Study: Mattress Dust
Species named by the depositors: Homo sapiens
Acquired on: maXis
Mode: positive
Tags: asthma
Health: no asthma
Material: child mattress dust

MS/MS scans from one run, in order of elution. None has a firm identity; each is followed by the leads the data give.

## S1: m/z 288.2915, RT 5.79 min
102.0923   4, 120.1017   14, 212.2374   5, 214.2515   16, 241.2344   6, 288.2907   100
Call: Tentatively 2,3-dihydroxypropyl-dodecyl-dimethylazanium, CCCCCCCCCCCC[N+](C)(C)CC(O)CO or a related isomer (C17H38NO2, [M]+). (p = 0.66).
Ranked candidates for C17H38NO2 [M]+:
0.66 2,3-dihydroxypropyl-dodecyl-dimethylazanium, CCCCCCCCCCCC[N+](C)(C)CC(O)CO
0.34 none of these
Peaks:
288.2907: precursor
214.2515: C14H32N+ (loss of C3H6O2)
212.2374: C14H30N+ (loss of C3H8O2)
120.1017: C5H14NO2+ (loss of C12H24)
102.0923: C5H12NO+ (loss of C12H26O)

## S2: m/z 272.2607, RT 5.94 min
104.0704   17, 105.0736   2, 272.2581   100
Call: Composition C16H34NO2+; not identified further. (p = 1.00).
Ranked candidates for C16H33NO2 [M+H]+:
0.30 2-(Dodecyldimethylammonio)acetate, CCCCCCCCCCCC[N+](C)(C)CC(=O)[O-]
0.70 none of these
Peaks:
272.2581: precursor
104.0704: C4H10NO2+ (loss of C12H24)

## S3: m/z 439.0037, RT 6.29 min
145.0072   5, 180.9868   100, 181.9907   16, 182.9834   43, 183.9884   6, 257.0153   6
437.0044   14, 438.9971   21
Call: Likely inorganic or metal-containing ion. (p = 0.80)

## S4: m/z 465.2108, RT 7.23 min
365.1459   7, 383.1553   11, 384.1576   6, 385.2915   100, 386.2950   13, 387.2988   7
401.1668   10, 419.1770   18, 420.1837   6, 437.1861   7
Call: Ion formula probably C28H30N2NaO3+. This ion alone may not settle the call. Much of the strong signal is not assigned to this ion.

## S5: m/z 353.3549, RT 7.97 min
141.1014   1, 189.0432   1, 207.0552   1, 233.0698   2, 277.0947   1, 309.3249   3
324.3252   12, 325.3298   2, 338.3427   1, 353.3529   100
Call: Composition C22H45N2O+; not identified further. A better scan would help confirm this. (p = 0.93).
Peaks:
353.3529: precursor
324.3252: C21H42NO+ (loss of CH3N)
309.3249: C20H41N2+ (loss of C2H4O)
141.1014: C7H13N2O+

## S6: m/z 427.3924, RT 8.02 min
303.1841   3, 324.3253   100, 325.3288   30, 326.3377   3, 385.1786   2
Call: Tentatively carboxymethyl-dimethyl-[3-(octadecanoylamino)propyl]azanium, CCCCCCCCCCCCCCCCCC(=O)NCCC[N+](C)(C)CC(=O)[O-] or a related isomer (C25H50N2O3, [M+H]+). (p = 0.69).
Ranked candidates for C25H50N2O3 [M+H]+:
0.69 carboxymethyl-dimethyl-[3-(octadecanoylamino)propyl]azanium, CCCCCCCCCCCCCCCCCC(=O)NCCC[N+](C)(C)CC(=O)[O-]
0.06 CC(C)CCCCCCCCCCCCCCC(=O)NCCC[N+](C)(C)CC(=O)[O-]
0.25 none of these
Peaks:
324.3253: C21H42NO+ (loss of C4H9NO2)

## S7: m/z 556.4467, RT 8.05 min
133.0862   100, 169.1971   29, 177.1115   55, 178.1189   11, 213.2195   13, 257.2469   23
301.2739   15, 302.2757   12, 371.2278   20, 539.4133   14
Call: Tentatively Octaethylene glycol monododecyl ether, CCCCCCCCCCCCOCCOCCOCCOCCOCCOCCOCCOCCO or a related isomer (C28H58O9, [M+NH4]+). Class: Organooxygen compounds. (p = 0.59).
Ranked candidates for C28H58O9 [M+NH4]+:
0.59 Octaethylene glycol monododecyl ether, CCCCCCCCCCCCOCCOCCOCCOCCOCCOCCOCCOCCO
0.41 none of these
Peaks:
539.4133: C28H59O9+ (loss of NH3)
371.2278: C16H35O9+ (loss of C12H27N)
301.2739: C18H37O3+
257.2469: C16H33O2+
213.2195: C14H29O+
177.1115: C8H17O4+
133.0862: C6H13O3+

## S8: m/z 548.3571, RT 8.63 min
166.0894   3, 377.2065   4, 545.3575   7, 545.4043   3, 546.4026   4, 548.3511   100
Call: Ion formula probably C31H50NO7+. This ion alone may not settle the call.

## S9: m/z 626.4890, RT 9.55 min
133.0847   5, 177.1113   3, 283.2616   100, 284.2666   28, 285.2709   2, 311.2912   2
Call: [M+NH4]+ of C32H64O10; probably CCCCCCCCCCCCCCCC(=O)OCCOCCOCCOCCOCCOCCOCCOCCO or a near isomer. Class: Fatty Acyls. (p = 0.79).
Ranked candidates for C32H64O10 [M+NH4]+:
0.79 CCCCCCCCCCCCCCCC(=O)OCCOCCOCCOCCOCCOCCOCCOCCO
0.21 none of these
Peaks:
283.2616: C18H35O2+
133.0847: C6H13O3+

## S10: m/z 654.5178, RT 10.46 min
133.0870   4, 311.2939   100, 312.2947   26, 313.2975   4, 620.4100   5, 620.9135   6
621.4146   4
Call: [M+NH4]+ of C34H68O10; probably CCCCCCCCCCCCCCCCCC(=O)OCCOCCOCCOCCOCCOCCOCCOCCO or a near isomer. Class: Fatty Acyls. (p = 0.73).
Ranked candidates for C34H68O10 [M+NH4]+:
0.73 CCCCCCCCCCCCCCCCCC(=O)OCCOCCOCCOCCOCCOCCOCCOCCO
0.27 none of these
Peaks:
311.2939: C20H39O2+

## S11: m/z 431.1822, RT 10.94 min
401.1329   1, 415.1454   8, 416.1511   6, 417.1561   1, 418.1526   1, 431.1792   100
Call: Tentatively CC(C)(C)c1ccc2oc(-c3ccc(-c4nc5cc(C(C)(C)C)ccc5o4)s3)nc2c1 (C26H26N2O2S, [M+H]+). Class: Benzoxazoles. (p = 0.59).
Ranked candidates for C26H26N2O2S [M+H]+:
0.59 CC(C)(C)c1ccc2oc(-c3ccc(-c4nc5cc(C(C)(C)C)ccc5o4)s3)nc2c1
0.05 CC1(C)CCN2CCC(C)(C)c3c2c1cc1cc(-c2nc4ccccc4s2)c(=O)oc31
0.36 none of these
Peaks:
431.1792: precursor
415.1454: C25H23N2O2S+ (loss of CH4)
401.1329: C24H21N2O2S+ (loss of C2H6)
